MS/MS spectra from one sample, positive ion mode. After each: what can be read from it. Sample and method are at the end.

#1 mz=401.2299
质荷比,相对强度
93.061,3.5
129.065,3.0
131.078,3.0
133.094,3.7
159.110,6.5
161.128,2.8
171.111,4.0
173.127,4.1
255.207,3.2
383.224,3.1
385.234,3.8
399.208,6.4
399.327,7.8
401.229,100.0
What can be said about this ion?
Tentative composition C22H34NaO5+. A better scan would help confirm this. Retention 5.5 min.

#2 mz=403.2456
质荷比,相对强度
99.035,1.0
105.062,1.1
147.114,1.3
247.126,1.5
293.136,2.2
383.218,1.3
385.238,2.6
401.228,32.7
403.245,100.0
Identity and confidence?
C22H36NaO5+; most likely C22H36O5 as [M+Na]+. No structure assigned. Retention 5.5 min.

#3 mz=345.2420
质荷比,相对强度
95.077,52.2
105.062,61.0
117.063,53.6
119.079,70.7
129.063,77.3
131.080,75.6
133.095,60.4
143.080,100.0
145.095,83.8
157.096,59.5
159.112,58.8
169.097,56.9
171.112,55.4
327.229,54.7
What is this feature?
The ion is C22H33O3+. A better scan would help confirm this. Much of the strong signal is not assigned to this ion. Retention 5.5 min.

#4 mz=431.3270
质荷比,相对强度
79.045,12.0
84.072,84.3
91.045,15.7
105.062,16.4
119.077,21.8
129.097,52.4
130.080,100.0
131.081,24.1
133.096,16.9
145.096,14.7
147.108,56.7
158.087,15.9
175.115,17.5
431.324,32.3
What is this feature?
Tentative composition C26H43N2O3+. A better scan would help confirm this. Much of the strong signal is not assigned to this ion. Retention 5.7 min.

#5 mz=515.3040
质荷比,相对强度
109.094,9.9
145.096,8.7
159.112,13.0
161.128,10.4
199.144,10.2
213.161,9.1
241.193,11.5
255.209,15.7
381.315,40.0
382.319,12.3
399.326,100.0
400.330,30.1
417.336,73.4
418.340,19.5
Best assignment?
The ion is C27H47O7S+. A better scan would help confirm this. Retention 5.7 min.

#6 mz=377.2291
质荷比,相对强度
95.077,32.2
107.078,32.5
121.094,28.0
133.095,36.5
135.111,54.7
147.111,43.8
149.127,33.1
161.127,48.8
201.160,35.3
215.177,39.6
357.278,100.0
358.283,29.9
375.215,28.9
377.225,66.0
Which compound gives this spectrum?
Mass differences fit C6H10O5 to 215.177. No confident formula. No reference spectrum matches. Retention 5.7 min.

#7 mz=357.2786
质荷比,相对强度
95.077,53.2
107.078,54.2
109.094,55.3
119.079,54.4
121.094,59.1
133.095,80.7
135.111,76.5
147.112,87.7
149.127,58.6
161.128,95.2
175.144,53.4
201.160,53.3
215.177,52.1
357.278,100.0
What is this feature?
No confident formula. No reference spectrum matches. Retention 5.7 min.

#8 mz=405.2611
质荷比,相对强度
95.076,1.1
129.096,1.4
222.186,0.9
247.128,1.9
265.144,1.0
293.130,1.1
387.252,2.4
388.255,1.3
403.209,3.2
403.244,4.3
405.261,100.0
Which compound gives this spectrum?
The ion is C22H38NaO5+. Retention 5.8 min.

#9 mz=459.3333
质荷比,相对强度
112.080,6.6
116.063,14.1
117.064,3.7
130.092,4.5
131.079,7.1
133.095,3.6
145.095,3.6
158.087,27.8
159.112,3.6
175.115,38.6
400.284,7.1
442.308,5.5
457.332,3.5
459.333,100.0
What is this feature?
Tentative composition C26H43N4O3+. Retention 5.8 min.

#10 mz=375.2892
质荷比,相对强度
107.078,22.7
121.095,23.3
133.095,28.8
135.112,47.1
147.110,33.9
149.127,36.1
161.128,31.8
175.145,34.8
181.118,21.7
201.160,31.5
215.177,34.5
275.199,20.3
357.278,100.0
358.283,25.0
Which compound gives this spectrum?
The ion is C24H39O3+. Much of the strong signal is not assigned to this ion. Retention 5.8 min.

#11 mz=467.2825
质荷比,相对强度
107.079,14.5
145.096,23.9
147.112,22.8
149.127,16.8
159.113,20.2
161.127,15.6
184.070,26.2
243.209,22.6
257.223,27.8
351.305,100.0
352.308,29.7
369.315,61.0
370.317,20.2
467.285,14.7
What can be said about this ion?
The ion is C26H43O5S+. Much of the strong signal is not assigned to this ion. Retention 5.9 min.

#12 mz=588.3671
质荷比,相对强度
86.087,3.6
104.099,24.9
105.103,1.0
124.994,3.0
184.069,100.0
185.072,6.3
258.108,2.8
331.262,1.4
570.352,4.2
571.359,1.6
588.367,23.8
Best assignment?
Tentative composition C30H55NO8P+. Retention 5.9 min.

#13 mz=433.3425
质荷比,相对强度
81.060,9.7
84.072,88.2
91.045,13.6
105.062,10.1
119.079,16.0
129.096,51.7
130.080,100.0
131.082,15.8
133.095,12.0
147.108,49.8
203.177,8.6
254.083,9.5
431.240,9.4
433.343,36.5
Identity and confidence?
The ion is C26H45N2O3+. A better scan would help confirm this. Much of the strong signal is not assigned to this ion. Retention 5.9 min.

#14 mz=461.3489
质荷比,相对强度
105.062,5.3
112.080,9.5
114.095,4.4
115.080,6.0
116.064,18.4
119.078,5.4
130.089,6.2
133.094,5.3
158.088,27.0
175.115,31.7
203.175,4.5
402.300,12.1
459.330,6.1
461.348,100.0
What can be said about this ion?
The ion is C26H45N4O3+. Retention 5.9 min.

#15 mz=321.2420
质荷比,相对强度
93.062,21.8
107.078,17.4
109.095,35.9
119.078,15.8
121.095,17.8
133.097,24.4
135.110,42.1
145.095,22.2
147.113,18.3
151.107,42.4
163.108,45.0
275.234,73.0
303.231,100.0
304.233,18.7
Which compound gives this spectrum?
The ion is C20H33O3+. A better scan would help confirm this. Much of the strong signal is not assigned to this ion. Retention 5.9 min.

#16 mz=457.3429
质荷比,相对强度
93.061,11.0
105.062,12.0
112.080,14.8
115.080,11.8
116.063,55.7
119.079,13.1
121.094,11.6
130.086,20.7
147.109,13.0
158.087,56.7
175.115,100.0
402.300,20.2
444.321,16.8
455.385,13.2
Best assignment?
Tentative composition C28H45N2O3+. Much of the strong signal is not assigned to this ion. Retention 5.9 min.

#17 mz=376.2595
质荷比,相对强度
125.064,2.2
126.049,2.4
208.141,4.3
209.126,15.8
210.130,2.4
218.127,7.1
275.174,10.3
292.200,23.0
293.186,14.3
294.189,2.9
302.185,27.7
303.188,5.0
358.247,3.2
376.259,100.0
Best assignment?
The ion is C21H34N3O3+. A better scan would help confirm this. Retention 6.0 min.

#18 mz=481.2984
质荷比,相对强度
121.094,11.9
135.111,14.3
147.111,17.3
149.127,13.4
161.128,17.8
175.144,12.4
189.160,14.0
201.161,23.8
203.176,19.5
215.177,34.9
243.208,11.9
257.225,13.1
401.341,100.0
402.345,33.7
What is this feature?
Tentative composition C27H45O5S+. Another ion of the same compound would help confirm this. Much of the strong signal is not assigned to this ion. Retention 6.0 min.

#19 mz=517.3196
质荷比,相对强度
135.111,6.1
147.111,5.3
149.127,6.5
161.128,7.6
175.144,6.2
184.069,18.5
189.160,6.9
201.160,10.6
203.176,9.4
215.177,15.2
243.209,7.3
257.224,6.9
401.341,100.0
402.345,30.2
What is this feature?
The ion is C27H49O7S+. A better scan would help confirm this. Retention 6.0 min.

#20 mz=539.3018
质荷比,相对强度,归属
184.069,20.3,
423.323,6.6,
424.326,2.2,
441.334,69.4,C27H46NaO3+ (H2O4S lost)
442.338,22.3,
443.339,3.5,
459.344,100.0,C27H48NaO4+ (SO3 lost)
460.348,28.7,
461.351,4.8,
Identity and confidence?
C27H48NaO7S+; most likely C27H48O7S as [M+Na]+. No structure assigned. Likely class: Steroids and steroid derivatives. A better scan would help confirm this. Retention 6.0 min.

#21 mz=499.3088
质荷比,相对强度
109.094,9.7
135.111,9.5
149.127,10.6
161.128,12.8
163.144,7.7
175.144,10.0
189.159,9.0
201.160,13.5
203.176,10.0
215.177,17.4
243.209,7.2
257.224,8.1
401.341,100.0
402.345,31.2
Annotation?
Tentative composition C27H47O6S+. Much of the strong signal is not assigned to this ion. Retention 6.0 min.

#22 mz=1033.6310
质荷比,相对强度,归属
184.070,1.0,
401.341,100.0,C27H45O2+
402.345,28.9,
403.348,4.2,
419.352,2.3,
481.298,31.9,
482.302,10.8,
483.298,3.1,
499.309,2.8,
517.319,2.9,
518.323,1.9,
What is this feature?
Tentative composition C54H97O14S2+. Likely class: Steroids and steroid derivatives. Retention 6.0 min.

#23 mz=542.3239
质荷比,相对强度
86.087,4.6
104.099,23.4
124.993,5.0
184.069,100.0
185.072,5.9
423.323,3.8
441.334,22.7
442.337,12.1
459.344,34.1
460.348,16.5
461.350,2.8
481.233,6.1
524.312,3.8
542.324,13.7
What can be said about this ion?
The ion is C28H49NO7P+. A better scan would help confirm this. Retention 6.1 min.

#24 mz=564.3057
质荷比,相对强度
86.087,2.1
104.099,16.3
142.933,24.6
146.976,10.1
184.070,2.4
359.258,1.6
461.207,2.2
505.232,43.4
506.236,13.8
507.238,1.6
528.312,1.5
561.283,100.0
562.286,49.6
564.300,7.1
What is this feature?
The ion is C28H48NNaO7P+. Retention 6.1 min.

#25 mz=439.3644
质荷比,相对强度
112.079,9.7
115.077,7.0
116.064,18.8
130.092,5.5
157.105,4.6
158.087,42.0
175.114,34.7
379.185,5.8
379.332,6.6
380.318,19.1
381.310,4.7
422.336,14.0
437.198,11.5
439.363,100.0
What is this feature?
The ion is C24H47N4O3+. Retention 6.2 min.

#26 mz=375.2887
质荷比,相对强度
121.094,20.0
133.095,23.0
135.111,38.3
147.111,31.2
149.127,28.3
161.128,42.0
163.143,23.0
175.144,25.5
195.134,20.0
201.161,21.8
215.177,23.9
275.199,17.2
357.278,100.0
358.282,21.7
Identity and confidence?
C24H39O3+; most likely C24H38O3 as [M+H]+. No structure assigned. Much of the strong signal is not assigned to this ion. Retention 6.2 min.

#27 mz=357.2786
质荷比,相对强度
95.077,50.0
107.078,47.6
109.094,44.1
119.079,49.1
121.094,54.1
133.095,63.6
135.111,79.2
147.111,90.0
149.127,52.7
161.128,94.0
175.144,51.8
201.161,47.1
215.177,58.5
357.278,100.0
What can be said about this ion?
Tentative composition C24H37O2+. Much of the strong signal is not assigned to this ion. Retention 6.2 min.

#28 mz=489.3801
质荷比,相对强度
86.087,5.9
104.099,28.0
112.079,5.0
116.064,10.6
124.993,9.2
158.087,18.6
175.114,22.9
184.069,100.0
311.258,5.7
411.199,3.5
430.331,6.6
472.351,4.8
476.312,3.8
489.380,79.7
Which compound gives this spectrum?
The ion is C28H49N4O3+. A better scan would help confirm this. Much of the strong signal is not assigned to this ion. Retention 6.3 min.

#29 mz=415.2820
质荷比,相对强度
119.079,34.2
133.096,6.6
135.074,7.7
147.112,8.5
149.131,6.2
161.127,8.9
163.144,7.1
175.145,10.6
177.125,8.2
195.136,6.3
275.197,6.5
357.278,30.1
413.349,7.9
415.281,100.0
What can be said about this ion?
The ion is C24H40NaO4+. Retention 6.3 min.

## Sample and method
Species: Kyphosus vaigiensis
MS platform: maXis
Preparation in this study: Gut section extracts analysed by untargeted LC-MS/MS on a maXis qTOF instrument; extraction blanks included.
Setting: farmed
Material: gut (foregut or midgut)
Treatment: mixed Sargassum and Gracilaria diet
Data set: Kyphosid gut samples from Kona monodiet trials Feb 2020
Tags: fish, seaweed, digestion, metabolomics
